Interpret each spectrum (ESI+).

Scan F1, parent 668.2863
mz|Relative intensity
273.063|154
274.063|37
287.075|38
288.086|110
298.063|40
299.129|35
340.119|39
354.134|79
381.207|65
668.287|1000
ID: Likely formula C39H41NO9 ([M+H]+, ion C39H42NO9+). A better scan would help confirm this. It comes off at 580 s.
Peak formulas, by exact mass: 668.287: C39H42NO9+ precursor | 381.207: C24H29O4+ | 354.134: C20H20NO5+ | 340.119: C19H18NO5+ | 288.086: C15H14NO5+ | 287.075: C12H15O8+
Chance of each structure for C39H41NO9 [M+H]+: C=CC(C)(C)c1cc2c(O)c3c(c(C(C)(C)C=C)c2oc1=O)OC(C)(C)CC3c1c(OC)cc(O)c2c(=O)c3ccc(O)c(OC)c3[nH]c12 (15%) | not listed (85%)

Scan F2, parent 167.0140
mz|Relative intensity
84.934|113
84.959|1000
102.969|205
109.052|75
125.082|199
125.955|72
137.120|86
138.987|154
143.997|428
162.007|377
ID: Probably not a sample metabolite as such: manganese adduct ion, MnC6H10NO+. It comes off at 553 s.

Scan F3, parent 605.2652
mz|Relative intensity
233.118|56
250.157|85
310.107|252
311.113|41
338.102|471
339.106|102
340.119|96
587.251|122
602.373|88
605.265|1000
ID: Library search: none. Candidate ion formulas, none certain: C37H37N2O6+, score 0.25. Neutral losses: H2O to 587.251. It comes off at 581 s.

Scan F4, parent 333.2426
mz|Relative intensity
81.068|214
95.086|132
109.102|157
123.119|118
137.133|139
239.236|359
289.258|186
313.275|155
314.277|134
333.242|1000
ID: Ion formula probably C21H33O3+. It comes off at 551 s.

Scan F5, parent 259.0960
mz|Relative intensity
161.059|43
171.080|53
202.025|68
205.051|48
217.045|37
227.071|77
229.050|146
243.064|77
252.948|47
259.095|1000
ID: The ion is C15H15O4+. It comes off at 600 s.

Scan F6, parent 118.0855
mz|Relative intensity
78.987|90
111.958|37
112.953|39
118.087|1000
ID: Ion formula probably C5H12NO2+. It comes off at 589 s.

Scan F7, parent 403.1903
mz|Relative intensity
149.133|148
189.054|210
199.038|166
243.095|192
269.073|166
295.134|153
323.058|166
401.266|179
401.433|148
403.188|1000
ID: Ion formula probably C24H28NaO4+. Another ion of the same compound would help confirm this. It comes off at 593 s.

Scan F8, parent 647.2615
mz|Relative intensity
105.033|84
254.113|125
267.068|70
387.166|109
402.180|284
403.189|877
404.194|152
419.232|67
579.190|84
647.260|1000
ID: Likely formula C38H40O8 ([M+Na]+, ion C38H40NaO8+). A better scan would help confirm this. It comes off at 576 s.
Peak formulas, by exact mass: 647.260: C38H40NaO8+ precursor | 105.033: C7H5O+
Chance of each structure for C38H40O8 [M+Na]+: C=CC(C)(C)c1cc2c(OC3c4c(ccc5ccc(=O)oc45)OC(C)(C)C3O)c3c(c(C(C)(C)C=C)c2oc1=O)OC(C)(C)C=C3 (27%) | not listed (73%)

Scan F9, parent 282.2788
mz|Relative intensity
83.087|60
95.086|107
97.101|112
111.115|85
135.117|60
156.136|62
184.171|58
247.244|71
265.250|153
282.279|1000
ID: Likely the lipid FA 18:1 amide (C18H35NO, [M+H]+). It comes off at 562 s.

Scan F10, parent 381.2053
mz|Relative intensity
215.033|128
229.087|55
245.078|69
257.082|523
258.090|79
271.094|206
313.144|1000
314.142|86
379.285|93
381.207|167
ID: Ion formula probably C24H29O4+. Possibly formed in the source. It comes off at 565 s.
Peak formulas, by exact mass: 381.207: C24H29O4+ precursor | 313.144: C19H21O4+ | 271.094: C16H15O4+ | 257.082: C15H13O4+ | 229.087: C14H13O3+ | 215.033: C12H7O4+

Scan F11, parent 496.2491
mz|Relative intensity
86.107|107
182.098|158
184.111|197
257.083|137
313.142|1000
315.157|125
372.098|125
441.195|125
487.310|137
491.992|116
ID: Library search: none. Formula: undetermined. It comes off at 574 s.

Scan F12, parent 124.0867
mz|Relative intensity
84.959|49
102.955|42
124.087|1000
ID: Ion formula probably C6H10N3+. A better scan would help confirm this. It comes off at 601 s.

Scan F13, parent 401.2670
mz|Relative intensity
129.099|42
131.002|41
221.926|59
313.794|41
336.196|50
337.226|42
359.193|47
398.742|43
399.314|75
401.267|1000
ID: Ion formula probably C23H38NaO4+. Another ion of the same compound would help confirm this. It comes off at 572 s.

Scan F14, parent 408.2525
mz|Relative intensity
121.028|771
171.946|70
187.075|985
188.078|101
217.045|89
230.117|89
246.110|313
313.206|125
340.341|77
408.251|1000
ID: Ion formula probably C26H34NO3+. It comes off at 553 s.
Peak formulas, by exact mass: 408.251: C26H34NO3+ precursor | 246.110: C14H16NO3+ | 230.117: C14H16NO2+ | 187.075: C12H11O2+ | 121.028: C7H5O2+
Chance of each structure for C26H33NO3 [M+H]+: CC(C)c1oc2ccccc2c1C(=O)c1ccc(OCCCNCC(C)(C)C)cc1 (5%) | CCCc1oc2ccccc2c1C(=O)c1ccc(OCCCNCC(C)(C)C)cc1 (4%) | (4-cyanophenyl) 4-dodecoxybenzoate, CCCCCCCCCCCCOc1ccc(C(=O)Oc2ccc(C#N)cc2)cc1 (3%) | not listed (88%)

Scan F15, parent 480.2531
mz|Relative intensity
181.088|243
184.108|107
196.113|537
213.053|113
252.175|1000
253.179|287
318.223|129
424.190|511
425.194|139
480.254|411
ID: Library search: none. Candidate ion formulas, none certain: C32H34NO3+, score 0.46. Neutral losses: C4H8 to 424.190. It comes off at 577 s.

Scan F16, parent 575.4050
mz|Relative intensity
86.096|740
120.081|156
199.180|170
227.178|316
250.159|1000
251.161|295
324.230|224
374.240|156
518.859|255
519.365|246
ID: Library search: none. Candidate ion formulas, none certain: C33H55N2O6+, score 0.09. Fragments with one fitting formula: 120.081 C8H10N+, 86.096 C5H12N+. Possible markers: 120.081 (phenylalanine immonium), 86.096 (leucine or isoleucine immonium). It comes off at 595 s.

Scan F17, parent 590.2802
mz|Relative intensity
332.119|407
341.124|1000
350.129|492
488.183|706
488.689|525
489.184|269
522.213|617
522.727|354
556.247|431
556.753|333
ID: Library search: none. Formula: undetermined. Neutral losses: C5H8 to 522.213. It comes off at 561 s.

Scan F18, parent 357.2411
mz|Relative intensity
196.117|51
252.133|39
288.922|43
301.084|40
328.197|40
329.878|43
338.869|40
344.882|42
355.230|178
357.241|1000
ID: The ion is C21H34NaO3+. Another ion of the same compound would help confirm this. It comes off at 583 s.

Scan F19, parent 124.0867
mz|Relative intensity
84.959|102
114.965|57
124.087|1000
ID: Ion formula probably C6H10N3+. A better scan would help confirm this. It comes off at 568 s.

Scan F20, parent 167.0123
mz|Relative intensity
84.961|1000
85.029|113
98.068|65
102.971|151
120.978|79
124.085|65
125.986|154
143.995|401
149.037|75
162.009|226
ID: Likely inorganic or metal-containing ion. It comes off at 548 s.

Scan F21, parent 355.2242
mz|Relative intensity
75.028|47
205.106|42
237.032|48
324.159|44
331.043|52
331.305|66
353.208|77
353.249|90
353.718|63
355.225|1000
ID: The ion is C21H32NaO3+. Another ion of the same compound would help confirm this. It comes off at 550 s.

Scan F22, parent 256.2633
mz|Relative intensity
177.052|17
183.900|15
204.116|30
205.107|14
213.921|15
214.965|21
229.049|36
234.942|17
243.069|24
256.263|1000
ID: Ion formula probably C16H34NO+. A better scan would help confirm this. It comes off at 548 s.

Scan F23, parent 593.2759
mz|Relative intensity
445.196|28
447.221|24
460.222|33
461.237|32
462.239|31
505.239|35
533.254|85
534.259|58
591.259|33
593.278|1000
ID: Ion formula probably C35H37N4O5+. A better scan would help confirm this. It comes off at 593 s.
Peak formulas, by exact mass: 593.278: C35H37N4O5+ precursor | 533.254: C33H33N4O3+ | 447.221: C29H27N4O+ | 445.196: C28H29O5+

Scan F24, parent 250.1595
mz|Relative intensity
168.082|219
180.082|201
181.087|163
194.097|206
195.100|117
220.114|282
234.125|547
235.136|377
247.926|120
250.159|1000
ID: Ion formula probably C18H20N+. It comes off at 564 s.

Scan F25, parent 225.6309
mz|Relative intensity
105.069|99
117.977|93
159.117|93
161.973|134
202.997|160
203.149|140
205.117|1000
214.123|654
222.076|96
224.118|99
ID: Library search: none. Formula: undetermined. It comes off at 585 s.

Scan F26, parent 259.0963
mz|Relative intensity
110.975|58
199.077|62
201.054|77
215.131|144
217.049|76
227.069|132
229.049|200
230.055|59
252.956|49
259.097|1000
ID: The ion is C15H15O4+. It comes off at 564 s.

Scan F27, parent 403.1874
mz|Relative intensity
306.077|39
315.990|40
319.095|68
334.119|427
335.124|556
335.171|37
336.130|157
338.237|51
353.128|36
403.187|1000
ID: Likely formula C24H28O4 ([M+Na]+, ion C24H28NaO4+). Another ion of the same compound would help confirm this. It comes off at 563 s.
Peak formulas, by exact mass: 403.187: C24H28NaO4+ precursor | 335.124: C19H20NaO4+ | 319.095: C18H16NaO4+

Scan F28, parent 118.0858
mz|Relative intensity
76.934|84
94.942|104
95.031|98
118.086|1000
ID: Ion formula probably C5H12NO2+. It comes off at 552 s.

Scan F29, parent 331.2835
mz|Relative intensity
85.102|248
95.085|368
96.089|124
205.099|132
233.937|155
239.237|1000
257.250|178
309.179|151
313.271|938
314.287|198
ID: A weak lead: MG 16:0, C19H38O4, [M+H]+. It comes off at 562 s.
Peak formulas, by exact mass: 313.271: C19H37O3+ | 239.237: C16H31O+ | 95.085: C7H11+ | 85.102: C6H13+

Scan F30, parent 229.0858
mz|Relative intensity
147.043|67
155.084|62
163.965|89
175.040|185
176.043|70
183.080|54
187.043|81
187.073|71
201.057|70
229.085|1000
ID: The ion is C14H13O3+. It comes off at 594 s.

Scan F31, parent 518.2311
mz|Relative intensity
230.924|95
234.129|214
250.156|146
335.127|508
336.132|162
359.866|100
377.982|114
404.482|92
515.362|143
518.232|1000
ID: Ion formula probably C32H33NNaO4+. Another ion of the same compound would help confirm this. It comes off at 573 s.

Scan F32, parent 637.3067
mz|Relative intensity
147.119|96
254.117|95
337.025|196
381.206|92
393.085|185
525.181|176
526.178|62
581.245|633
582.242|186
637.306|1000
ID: Ion formula probably C23H46N6NaO13+. A better scan would help confirm this. It comes off at 600 s.
Peak formulas, by exact mass: 637.306: C23H46N6NaO13+ precursor | 254.117: C16H16NO2+
Chance of each structure for C23H46N6O13 [M+Na]+: Neomycin, NCC1OC(OC2C(CO)OC(OC3C(O)C(N)CC(N)C3OC3OC(CN)C(O)C(O)C3N)C2O)C(N)C(O)C1O (16%) | not listed (84%)

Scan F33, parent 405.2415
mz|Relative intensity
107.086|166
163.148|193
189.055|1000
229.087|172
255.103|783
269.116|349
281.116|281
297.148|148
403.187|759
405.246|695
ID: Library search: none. Formula: undetermined. Fragments with one fitting formula: 163.148 C12H19+, 107.086 C8H11+. It comes off at 591 s.

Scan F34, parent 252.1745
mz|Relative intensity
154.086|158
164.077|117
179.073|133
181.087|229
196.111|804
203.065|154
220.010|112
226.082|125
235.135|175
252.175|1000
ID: Likely formula C18H21N ([M+H]+, ion C18H22N+). It comes off at 566 s.

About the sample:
Organism or sample type: Citrus sinensis
Instrument: maXis 4G
Preparation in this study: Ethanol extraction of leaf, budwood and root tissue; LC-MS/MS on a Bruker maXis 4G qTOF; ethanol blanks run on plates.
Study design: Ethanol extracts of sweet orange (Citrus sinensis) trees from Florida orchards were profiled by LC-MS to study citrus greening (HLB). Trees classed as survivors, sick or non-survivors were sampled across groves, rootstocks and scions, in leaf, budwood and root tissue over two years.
Disease rating: 1
Material: Roots
Strain: Hamlin scion
Setting: orchard grove
Health: Survivor
Genotype: rootstock Swingle
Extract: ethanol
Study: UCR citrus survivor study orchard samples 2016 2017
